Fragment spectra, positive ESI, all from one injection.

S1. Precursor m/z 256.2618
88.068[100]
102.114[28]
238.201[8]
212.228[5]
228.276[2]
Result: Ion formula C16H34NO+; adduct and structure open. This scan alone may not settle the call. Retention time: 11.1 min.

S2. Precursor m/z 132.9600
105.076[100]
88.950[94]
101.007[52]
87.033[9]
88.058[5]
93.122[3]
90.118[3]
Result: Likely inorganic or metal-containing ion. This scan alone may not settle the call. Confidence 0.78. Retention time: 11.2 min.

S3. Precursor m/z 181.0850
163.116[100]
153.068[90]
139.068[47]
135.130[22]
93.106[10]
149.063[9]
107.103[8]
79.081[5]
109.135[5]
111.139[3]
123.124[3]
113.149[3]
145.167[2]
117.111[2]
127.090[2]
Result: Ion formula probably C10H13O3+. This scan alone may not settle the call. Some main peaks are unassigned, so the spectrum may be mixed. Retention time: 11.2 min.

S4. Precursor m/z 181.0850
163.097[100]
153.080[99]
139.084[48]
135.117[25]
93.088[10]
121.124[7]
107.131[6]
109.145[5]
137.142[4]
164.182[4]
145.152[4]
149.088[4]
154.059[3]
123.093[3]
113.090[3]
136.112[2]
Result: Ion formula probably C10H13O3+. This scan alone may not settle the call. Some main peaks are unassigned, so the spectrum may be mixed. Retention time: 11.2 min.

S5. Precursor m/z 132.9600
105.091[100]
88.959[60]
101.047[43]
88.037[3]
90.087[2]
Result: Likely inorganic or metal-containing ion. This scan alone may not settle the call. Confidence 0.78. Retention time: 11.1 min.

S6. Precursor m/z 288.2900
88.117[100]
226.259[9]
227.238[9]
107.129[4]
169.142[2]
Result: Ion formula probably C17H38NO2+. Some main peaks are unassigned, so the spectrum may be mixed. Retention time: 11.1 min.

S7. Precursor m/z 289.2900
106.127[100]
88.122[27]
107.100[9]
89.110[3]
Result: Ion formula probably C17H38NO2+. The selected precursor is its M+1 isotope peak. Retention time: 11.1 min.

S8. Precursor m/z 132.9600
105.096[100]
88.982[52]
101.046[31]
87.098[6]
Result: Likely inorganic or metal-containing ion. This scan alone may not settle the call. Confidence 0.78. Retention time: 11.1 min.

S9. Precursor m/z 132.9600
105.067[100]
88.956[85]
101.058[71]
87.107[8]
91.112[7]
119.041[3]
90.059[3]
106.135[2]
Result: Likely inorganic or metal-containing ion. This scan alone may not settle the call. Confidence 0.78. Retention time: 11.2 min.

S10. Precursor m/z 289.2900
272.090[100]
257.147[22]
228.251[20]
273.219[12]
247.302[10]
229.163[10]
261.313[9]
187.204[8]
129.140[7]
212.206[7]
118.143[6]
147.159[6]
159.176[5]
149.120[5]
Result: Ion formula probably C17H38NO2+. The selected precursor is its M+1 isotope peak. Retention time: 11.2 min.

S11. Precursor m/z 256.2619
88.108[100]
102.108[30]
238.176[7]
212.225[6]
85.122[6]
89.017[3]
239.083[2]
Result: Ion formula probably C16H34NO+. This scan alone may not settle the call. Retention time: 11.1 min.

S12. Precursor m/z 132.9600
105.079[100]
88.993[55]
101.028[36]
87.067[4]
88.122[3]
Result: Likely inorganic or metal-containing ion. This scan alone may not settle the call. Confidence 0.78. Retention time: 11.1 min.

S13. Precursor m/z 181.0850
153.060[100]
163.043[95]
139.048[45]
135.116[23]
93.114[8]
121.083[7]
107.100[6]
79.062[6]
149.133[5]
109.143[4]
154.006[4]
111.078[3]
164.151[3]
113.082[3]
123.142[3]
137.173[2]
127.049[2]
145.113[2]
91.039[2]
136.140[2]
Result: Ion formula probably C10H13O3+. This scan alone may not settle the call. Some main peaks are unassigned, so the spectrum may be mixed. Retention time: 11.2 min.

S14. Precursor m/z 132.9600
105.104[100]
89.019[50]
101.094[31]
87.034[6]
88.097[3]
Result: Likely inorganic or metal-containing ion. This scan alone may not settle the call. Confidence 0.78. Retention time: 11.1 min.

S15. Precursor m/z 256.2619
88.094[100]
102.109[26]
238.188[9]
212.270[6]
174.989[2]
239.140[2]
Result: Ion formula C16H34NO+; adduct and structure open. This scan alone may not settle the call. Some main peaks are unassigned, so the spectrum may be mixed. Retention time: 11.1 min.

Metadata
Organism or sample type: Homo sapiens
Instrument: LTQ Orbitrap Velos (Thermo Scientific)
Material: maternal plasma
Dataset: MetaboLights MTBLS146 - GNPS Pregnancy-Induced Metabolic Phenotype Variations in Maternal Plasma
Keywords: Homo sapiens
